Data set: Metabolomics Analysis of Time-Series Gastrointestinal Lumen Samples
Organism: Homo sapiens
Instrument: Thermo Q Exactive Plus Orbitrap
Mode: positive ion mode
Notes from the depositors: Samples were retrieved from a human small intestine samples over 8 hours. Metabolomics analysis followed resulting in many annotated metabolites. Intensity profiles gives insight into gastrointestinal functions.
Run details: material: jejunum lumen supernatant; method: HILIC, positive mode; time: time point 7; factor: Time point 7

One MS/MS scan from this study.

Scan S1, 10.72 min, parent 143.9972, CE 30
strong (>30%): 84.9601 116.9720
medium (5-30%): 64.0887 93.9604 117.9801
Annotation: Reads as inorganic or metal-containing ion. This scan alone may not settle the call. (p = 0.78)
